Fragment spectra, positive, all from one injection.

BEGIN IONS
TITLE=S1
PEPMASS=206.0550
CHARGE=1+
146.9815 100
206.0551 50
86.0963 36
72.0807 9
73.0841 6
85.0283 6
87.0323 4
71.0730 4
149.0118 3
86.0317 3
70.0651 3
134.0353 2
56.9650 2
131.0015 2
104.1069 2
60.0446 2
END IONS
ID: Tentatively Phosphocholine, C[N+](C)(C)CCOP(=O)([O-])O (C5H14NO4P, [M+Na]+). tR 0.3 min.
Possible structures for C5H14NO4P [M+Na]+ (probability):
- Phosphocholine, C[N+](C)(C)CCOP(=O)([O-])O, p=69%
- something else, p=31%
Annotated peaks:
- m/z 206.0551 precursor
- m/z 146.9815 C2H5NaO4P+ (loss of C3H9N)
- m/z 86.0963 C5H12N+
- m/z 72.0807 C4H10N+

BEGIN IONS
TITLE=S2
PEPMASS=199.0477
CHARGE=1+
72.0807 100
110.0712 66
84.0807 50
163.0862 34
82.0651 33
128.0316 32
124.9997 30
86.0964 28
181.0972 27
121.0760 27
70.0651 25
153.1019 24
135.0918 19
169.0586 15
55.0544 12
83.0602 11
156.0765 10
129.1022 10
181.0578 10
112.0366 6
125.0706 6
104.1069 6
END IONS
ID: Tentative composition C6H12KN2O3+. Another ion of the same compound would help confirm this. tR 0.3 min.
Annotated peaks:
- m/z 125.0706 C6H9N2O+ (loss of H3KO2)
- m/z 124.9997 C4H6KO2+ (loss of C2H6N2O)
- m/z 86.0964 C5H12N+
- m/z 84.0807 C5H10N+
- m/z 83.0602 C4H7N2+
- m/z 82.0651 C5H8N+
- m/z 72.0807 C4H10N+
- m/z 70.0651 C4H8N+
- m/z 55.0544 C4H7+

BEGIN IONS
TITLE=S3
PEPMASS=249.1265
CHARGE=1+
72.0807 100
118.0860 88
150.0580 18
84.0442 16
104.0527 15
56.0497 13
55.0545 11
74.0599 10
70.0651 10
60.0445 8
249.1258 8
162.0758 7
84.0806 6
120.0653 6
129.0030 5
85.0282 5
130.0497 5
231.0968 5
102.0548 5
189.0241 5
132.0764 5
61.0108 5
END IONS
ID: [M+H]+ of C10H20N2O3S; probably CSCCC(NC(=O)C(N)C(C)C)C(=O)O or a near isomer. tR 0.4 min.
Possible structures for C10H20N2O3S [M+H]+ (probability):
- CSCCC(NC(=O)C(N)C(C)C)C(=O)O, p=75%
- something else, p=25%
Annotated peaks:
- m/z 249.1258 precursor
- m/z 150.0580 C5H12NO2S+ (loss of C5H9NO)
- m/z 130.0497 C5H8NO3+
- m/z 120.0653 C4H10NO3+
- m/z 118.0860 C5H12NO2+
- m/z 104.0527 C4H10NS+
- m/z 102.0548 C4H8NO2+
- m/z 85.0282 C4H5O2+
- m/z 84.0806 C5H10N+
- m/z 84.0442 C4H6NO+
- m/z 74.0599 C3H8NO+
- m/z 72.0807 C4H10N+
- m/z 70.0651 C4H8N+
- m/z 61.0108 C2H5S+
- m/z 60.0445 C2H6NO+
- m/z 56.0497 C3H6N+
- m/z 55.0545 C4H7+

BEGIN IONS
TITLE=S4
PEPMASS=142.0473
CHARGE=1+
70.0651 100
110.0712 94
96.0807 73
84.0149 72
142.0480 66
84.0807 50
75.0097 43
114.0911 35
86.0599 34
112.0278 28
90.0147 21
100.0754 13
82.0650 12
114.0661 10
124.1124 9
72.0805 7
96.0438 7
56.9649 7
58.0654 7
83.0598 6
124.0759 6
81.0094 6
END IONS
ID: Tentative composition C4H9NNaO3+. This scan alone may not settle the call. tR 0.3 min.

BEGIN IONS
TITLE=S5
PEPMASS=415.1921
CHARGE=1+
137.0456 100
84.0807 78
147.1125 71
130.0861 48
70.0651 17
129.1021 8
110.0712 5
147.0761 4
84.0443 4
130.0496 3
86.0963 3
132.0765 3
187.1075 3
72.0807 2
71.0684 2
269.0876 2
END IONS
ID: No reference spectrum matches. Formula candidates: C16H27N6O7+, score 0.31. By mass alone: 147.1125 C6H15N2O2+, 137.0456 C5H5N4O+, 130.0861 C6H12NO2+, 129.1021 C6H13N2O+, 84.0807 C5H10N+, 70.0651 C4H8N+. tR 0.4 min.

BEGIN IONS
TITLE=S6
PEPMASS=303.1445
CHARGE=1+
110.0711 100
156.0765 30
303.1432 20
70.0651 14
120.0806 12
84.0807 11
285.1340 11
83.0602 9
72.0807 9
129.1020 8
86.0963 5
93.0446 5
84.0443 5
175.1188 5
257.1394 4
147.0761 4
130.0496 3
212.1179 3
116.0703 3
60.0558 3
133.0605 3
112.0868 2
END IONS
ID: Tentatively Histidinyl-Phenylalanine, NC(Cc1cnc[nH]1)C(=O)NC(Cc1ccccc1)C(=O)O or a related isomer (C15H18N4O3, [M+H]+). tR 0.4 min.
Possible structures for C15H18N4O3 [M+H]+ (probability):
- Histidinyl-Phenylalanine, NC(Cc1cnc[nH]1)C(=O)NC(Cc1ccccc1)C(=O)O, p=34%
- Phe-his, NC(Cc1ccccc1)C(=O)NC(Cc1cnc[nH]1)C(=O)O, p=5%
- something else, p=61%
Annotated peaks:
- m/z 303.1432 precursor
- m/z 285.1340 C15H17N4O2+ (loss of H2O)
- m/z 156.0765 C6H10N3O2+
- m/z 129.1020 C6H13N2O+
- m/z 120.0806 C8H10N+
- m/z 110.0711 C5H8N3+
- m/z 93.0446 C5H5N2+
- m/z 86.0963 C5H12N+
- m/z 84.0807 C5H10N+
- m/z 84.0443 C4H6NO+
- m/z 83.0602 C4H7N2+
- m/z 72.0807 C4H10N+
- m/z 70.0651 C4H8N+

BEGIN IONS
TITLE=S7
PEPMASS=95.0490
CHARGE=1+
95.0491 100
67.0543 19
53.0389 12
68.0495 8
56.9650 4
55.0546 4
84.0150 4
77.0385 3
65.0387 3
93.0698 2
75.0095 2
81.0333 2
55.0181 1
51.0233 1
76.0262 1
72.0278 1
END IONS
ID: [M+H]+ of C6H6O, probably Phenol, Oc1ccccc1. tR 0.5 min.
Possible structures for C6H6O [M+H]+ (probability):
- Phenol, Oc1ccccc1, p=73%
- bicyclo[2.2.0]hex-5-en-2-one, O=C1CC2C=CC12, p=3%
- something else, p=24%
Annotated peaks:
- m/z 95.0491 precursor
- m/z 81.0333 C5H5O+ (loss of CH2)
- m/z 77.0385 C6H5+ phenyl
- m/z 67.0543 C5H7+ (loss of CO)
- m/z 65.0387 C5H5+ (loss of CH2O)
- m/z 55.0181 C3H3O+ (loss of C3H4)
- m/z 53.0389 C4H5+ (loss of C2H2O)
- m/z 51.0233 C4H3+ (loss of C2H4O)

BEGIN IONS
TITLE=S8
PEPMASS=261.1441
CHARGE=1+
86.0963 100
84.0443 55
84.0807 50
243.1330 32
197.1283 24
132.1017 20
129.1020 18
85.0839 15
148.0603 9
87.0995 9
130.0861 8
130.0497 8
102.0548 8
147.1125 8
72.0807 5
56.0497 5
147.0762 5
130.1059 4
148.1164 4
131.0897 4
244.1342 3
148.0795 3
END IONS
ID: Tentatively Leu-Glu, CC(C)CC(N)C(=O)NC(CCC(=O)O)C(=O)O or a related isomer (C11H20N2O5, [M+H]+). tR 0.3 min.
Possible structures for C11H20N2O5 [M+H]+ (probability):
- Isoleucylglutamate, CCC(C)C(N)C(=O)NC(CCC(=O)O)C(=O)O, p=16%
- Leu-Glu, CC(C)CC(N)C(=O)NC(CCC(=O)O)C(=O)O, p=8%
- something else, p=76%
Annotated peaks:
- m/z 243.1330 C11H19N2O4+ (loss of H2O)
- m/z 197.1283 C10H17N2O2+ (loss of CH2O2 + H2O)
- m/z 148.0603 C5H10NO4+
- m/z 147.1125 C6H15N2O2+
- m/z 147.0762 C5H11N2O3+
- m/z 132.1017 C6H14NO2+
- m/z 130.0861 C6H12NO2+
- m/z 130.0497 C5H8NO3+
- m/z 129.1020 C6H13N2O+
- m/z 102.0548 C4H8NO2+
- m/z 86.0963 C5H12N+
- m/z 84.0807 C5H10N+
- m/z 84.0443 C4H6NO+
- m/z 72.0807 C4H10N+
- m/z 56.0497 C3H6N+

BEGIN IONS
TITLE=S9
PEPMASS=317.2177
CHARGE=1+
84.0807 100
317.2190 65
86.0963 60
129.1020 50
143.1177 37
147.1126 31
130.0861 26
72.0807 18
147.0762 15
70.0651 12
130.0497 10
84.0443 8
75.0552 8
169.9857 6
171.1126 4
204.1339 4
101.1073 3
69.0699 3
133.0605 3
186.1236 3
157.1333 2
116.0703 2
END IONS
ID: Tentatively isoleucylglycyllysine, CCC(C)C(N)C(=O)NCC(=O)NC(CCCCN)C(=O)O or a related isomer (C14H28N4O4, [M+H]+). tR 0.3 min.
Possible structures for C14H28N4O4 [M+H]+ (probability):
- leucylglycyllysine, CC(C)CC(N)C(=O)NCC(=O)NC(CCCCN)C(=O)O, p=9%
- isoleucylglycyllysine, CCC(C)C(N)C(=O)NCC(=O)NC(CCCCN)C(=O)O, p=7%
- glycylisoleucyllysine, CCC(C)C(NC(=O)CN)C(=O)NC(CCCCN)C(=O)O, p=4%
- something else, p=80%
Annotated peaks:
- m/z 317.2190 precursor
- m/z 171.1126 C8H15N2O2+
- m/z 147.1126 C6H15N2O2+
- m/z 147.0762 C5H11N2O3+
- m/z 143.1177 C7H15N2O+
- m/z 130.0861 C6H12NO2+
- m/z 130.0497 C5H8NO3+
- m/z 129.1020 C6H13N2O+
- m/z 86.0963 C5H12N+
- m/z 84.0807 C5H10N+
- m/z 84.0443 C4H6NO+
- m/z 75.0552 C2H7N2O+
- m/z 72.0807 C4H10N+
- m/z 70.0651 C4H8N+

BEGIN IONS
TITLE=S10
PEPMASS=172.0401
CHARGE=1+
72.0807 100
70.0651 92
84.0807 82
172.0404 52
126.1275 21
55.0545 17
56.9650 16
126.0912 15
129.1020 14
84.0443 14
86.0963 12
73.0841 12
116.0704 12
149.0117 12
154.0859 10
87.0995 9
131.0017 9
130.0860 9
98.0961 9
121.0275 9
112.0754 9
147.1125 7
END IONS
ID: Tentatively Methionine, CSCCC(N)C(=O)O (C5H11NO2S, [M+Na]+). This scan alone may not settle the call. tR 0.3 min.
Possible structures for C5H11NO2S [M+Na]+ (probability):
- Methionine, CSCCC(N)C(=O)O, p=62%
- something else, p=38%
Annotated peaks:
- m/z 172.0404 precursor
- m/z 116.0704 C5H10NO2+ (loss of HNaS)
- m/z 84.0807 C5H10N+ (loss of HNaO2S)
- m/z 84.0443 C4H6NO+ (loss of CH5NaOS)
- m/z 72.0807 C4H10N+ (loss of CHNaO2S)
- m/z 70.0651 C4H8N+
- m/z 55.0545 C4H7+

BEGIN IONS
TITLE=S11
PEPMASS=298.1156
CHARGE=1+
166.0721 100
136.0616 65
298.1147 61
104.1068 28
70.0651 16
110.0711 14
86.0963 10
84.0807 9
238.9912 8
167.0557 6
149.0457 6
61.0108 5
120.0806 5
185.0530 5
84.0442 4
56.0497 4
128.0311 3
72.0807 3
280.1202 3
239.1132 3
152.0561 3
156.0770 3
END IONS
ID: Tentative composition C11H21KN3O4+. Another ion of the same compound would help confirm this. tR 0.4 min.

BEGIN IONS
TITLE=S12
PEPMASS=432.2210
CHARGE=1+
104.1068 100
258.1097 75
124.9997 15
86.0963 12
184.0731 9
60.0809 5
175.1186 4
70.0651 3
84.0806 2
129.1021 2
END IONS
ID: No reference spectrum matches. Formula: undetermined. By mass alone: 104.1068 C5H14NO+, 86.0963 C5H12N+. tR 0.3 min.

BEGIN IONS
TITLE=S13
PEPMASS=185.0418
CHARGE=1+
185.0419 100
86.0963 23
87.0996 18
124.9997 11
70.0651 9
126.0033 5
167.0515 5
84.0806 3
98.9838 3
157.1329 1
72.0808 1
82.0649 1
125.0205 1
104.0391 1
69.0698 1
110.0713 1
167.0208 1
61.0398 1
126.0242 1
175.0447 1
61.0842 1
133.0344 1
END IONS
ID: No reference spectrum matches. Formula: undetermined. tR 0.3 min.

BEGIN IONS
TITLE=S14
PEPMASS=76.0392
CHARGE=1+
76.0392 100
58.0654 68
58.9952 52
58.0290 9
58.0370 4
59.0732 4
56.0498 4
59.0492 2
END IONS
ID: Ion C2H6NO2+, likely [M+H]+ of C2H5NO2; structure open. tR 0.4 min.

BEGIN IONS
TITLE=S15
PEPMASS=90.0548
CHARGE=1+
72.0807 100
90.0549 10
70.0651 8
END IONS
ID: The ion is C3H8NO2+. Much of the strong signal is not assigned to this ion. tR 0.5 min.

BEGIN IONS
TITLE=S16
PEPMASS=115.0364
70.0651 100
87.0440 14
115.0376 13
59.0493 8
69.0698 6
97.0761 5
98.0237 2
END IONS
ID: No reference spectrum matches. Formula: undetermined. By mass alone: 59.0493 C3H7O+. tR 0.4 min.

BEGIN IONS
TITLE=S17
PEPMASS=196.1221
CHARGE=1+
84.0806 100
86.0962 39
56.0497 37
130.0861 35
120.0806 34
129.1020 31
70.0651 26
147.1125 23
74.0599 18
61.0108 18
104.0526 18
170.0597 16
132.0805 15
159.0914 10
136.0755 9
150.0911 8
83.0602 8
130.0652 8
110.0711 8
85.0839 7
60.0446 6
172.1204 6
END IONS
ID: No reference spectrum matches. Formula: undetermined. By mass alone: 150.0911 C9H12NO+, 136.0755 C8H10NO+, 130.0861 C6H12NO2+, 129.1020 C6H13N2O+, 120.0806 C8H10N+, 86.0962 C5H12N+, 74.0599 C3H8NO+, 60.0446 C2H6NO+. tR 0.5 min.

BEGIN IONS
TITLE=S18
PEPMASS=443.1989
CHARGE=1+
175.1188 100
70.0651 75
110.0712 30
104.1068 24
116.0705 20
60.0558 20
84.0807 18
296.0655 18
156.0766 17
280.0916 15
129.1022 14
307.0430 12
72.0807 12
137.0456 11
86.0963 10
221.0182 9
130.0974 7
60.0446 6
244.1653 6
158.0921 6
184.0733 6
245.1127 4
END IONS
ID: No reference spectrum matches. Formula candidates: C19H28N6NaO5+, score 0.21. By mass alone: 158.0921 C6H12N3O2+, 156.0766 C6H10N3O2+, 137.0456 C5H5N4O+, 130.0974 C5H12N3O+, 129.1022 C6H13N2O+, 116.0705 C5H10NO2+, 110.0712 C5H8N3+, 104.1068 C5H14NO+, 86.0963 C5H12N+, 84.0807 C5H10N+, 72.0807 C4H10N+, 70.0651 C4H8N+, 60.0446 C2H6NO+. tR 0.4 min.

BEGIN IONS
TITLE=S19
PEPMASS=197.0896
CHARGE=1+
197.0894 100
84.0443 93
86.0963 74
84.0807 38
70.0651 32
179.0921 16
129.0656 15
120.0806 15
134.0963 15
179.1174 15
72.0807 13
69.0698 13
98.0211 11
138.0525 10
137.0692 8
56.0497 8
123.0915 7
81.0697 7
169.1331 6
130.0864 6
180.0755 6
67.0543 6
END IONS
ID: Tentative composition C7H14N2NaO3+. Another ion of the same compound would help confirm this. tR 0.4 min.
Annotated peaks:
- m/z 197.0894 precursor
- m/z 138.0525 C5H9NNaO2+ (loss of C2H5NO)
- m/z 137.0692 C5H10N2NaO+ (loss of C2H4O2)
- m/z 130.0864 C6H12NO2+ (loss of CH2NNaO)
- m/z 129.0656 C5H9N2O2+ (loss of C2H5NaO)
- m/z 123.0915 C7H11N2+ (loss of H3NaO3)
- m/z 98.0211 C2H5NNaO2+ (loss of C5H9NO)
- m/z 86.0963 C5H12N+
- m/z 84.0807 C5H10N+
- m/z 84.0443 C4H6NO+
- m/z 81.0697 C6H9+
- m/z 72.0807 C4H10N+
- m/z 70.0651 C4H8N+
- m/z 69.0698 C5H9+
- m/z 67.0543 C5H7+
- m/z 56.0497 C3H6N+

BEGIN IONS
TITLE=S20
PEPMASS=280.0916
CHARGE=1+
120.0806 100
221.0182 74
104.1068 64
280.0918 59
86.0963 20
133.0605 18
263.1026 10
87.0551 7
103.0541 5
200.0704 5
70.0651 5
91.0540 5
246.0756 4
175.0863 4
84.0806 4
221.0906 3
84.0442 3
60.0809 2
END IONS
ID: [M+Na]+ of C8H20NO6P, probably Glycero-3-phosphocholine, C[N+](C)(C)CCOP(=O)([O-])OCC(O)CO. tR 0.4 min.
Possible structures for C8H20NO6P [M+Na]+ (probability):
- Glycero-3-phosphocholine, C[N+](C)(C)CCOP(=O)([O-])OCC(O)CO, p=84%
- beta-glycerylphosphocholine, C[N+](C)(C)CCOP(=O)([O-])OC(CO)CO, p=4%
- something else, p=12%
Annotated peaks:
- m/z 280.0918 precursor
- m/z 221.0182 C5H11NaO6P+ (*CCOP(=O)([O-])OCC(O)CO)
- m/z 120.0806 C8H10N+
- m/z 104.1068 C5H14NO+ choline
- m/z 103.0541 C8H7+
- m/z 91.0540 C7H7+
- m/z 86.0963 C5H12N+
- m/z 70.0651 C4H8N+

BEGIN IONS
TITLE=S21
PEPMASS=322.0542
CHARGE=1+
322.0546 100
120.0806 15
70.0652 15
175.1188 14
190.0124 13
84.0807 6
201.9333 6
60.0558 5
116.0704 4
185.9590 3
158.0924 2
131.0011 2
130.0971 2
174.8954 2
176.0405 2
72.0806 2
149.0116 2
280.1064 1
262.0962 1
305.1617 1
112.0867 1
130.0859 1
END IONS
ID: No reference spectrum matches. Formula: undetermined. Precursor loses C5H8O4 to 190.0124. By mass alone: 158.0924 C6H12N3O2+, 130.0971 C5H12N3O+, 120.0806 C8H10N+, 116.0704 C5H10NO2+, 112.0867 C5H10N3+, 84.0807 C5H10N+, 72.0806 C4H10N+, 70.0652 C4H8N+. tR 0.3 min.

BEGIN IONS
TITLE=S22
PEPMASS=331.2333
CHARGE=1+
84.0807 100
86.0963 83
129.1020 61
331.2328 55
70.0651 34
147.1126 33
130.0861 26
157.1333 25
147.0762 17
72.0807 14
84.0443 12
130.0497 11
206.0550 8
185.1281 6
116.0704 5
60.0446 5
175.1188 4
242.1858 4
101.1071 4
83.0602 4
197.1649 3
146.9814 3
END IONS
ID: Tentatively alanylisoleucyllysine, CCC(C)C(NC(=O)C(C)N)C(=O)NC(CCCCN)C(=O)O or a related isomer (C15H30N4O4, [M+H]+). tR 0.4 min.
Possible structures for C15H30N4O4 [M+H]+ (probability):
- alanylisoleucyllysine, CCC(C)C(NC(=O)C(C)N)C(=O)NC(CCCCN)C(=O)O, p=8%
- alanylleucyllysine, CC(C)CC(NC(=O)C(C)N)C(=O)NC(CCCCN)C(=O)O, p=6%
- something else, p=86%
Annotated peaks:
- m/z 331.2328 precursor
- m/z 185.1281 C9H17N2O2+
- m/z 175.1188 C6H15N4O2+
- m/z 157.1333 C8H17N2O+
- m/z 147.1126 C6H15N2O2+
- m/z 147.0762 C5H11N2O3+
- m/z 130.0861 C6H12NO2+
- m/z 130.0497 C5H8NO3+
- m/z 129.1020 C6H13N2O+
- m/z 116.0704 C5H10NO2+
- m/z 86.0963 C5H12N+
- m/z 84.0807 C5H10N+
- m/z 84.0443 C4H6NO+
- m/z 72.0807 C4H10N+
- m/z 70.0651 C4H8N+
- m/z 60.0446 C2H6NO+

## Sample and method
Sample origin: Mus musculus
Mass spectrometer: Q Exactive
Method: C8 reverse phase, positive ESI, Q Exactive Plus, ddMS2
Health: uninfected
Material: stomach tissue
Time: 89 days
Stomach position: left
Data set: Mice GIMap Stomach Positive
